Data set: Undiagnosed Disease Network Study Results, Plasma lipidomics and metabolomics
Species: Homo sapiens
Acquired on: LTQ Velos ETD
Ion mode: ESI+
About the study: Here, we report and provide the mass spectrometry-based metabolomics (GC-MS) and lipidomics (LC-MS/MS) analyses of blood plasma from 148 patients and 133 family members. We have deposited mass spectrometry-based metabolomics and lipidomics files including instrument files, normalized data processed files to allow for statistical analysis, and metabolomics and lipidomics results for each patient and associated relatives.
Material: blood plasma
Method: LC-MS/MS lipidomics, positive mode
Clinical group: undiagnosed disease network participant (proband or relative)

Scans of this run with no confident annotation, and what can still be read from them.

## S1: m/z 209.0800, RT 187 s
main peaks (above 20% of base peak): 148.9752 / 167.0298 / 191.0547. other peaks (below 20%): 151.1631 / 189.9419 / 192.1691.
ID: Best ion formula, uncertain: C11H13O4+. This scan alone may not settle the call. Some main peaks are unassigned, so the spectrum may be mixed.

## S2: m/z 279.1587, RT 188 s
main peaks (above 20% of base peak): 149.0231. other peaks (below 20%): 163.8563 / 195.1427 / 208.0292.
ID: Likely formula C16H22O4 ([M+H]+, ion C16H23O4+). Class: Benzene and substituted derivatives. Estimated probability 0.70.
Peak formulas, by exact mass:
149.0231: C8H5O3+
Possible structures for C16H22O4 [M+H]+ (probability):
Dibutyl phthalate, CCCCOC(=O)c1ccccc1C(=O)OCCCC: 0.29
Diisobutyl phthalate, CC(C)COC(=O)c1ccccc1C(=O)OCC(C)C: 0.07
Octyl hydrogen phthalate, CCCCCCCCOC(=O)c1ccccc1C(=O)O: 0.06
none of these: 0.58

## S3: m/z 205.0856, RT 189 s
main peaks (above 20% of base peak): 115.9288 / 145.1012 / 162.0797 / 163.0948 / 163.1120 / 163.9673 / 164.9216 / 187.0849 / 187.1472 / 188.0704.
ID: Best ion formula, uncertain: C12H13O3+. This scan alone may not settle the call.
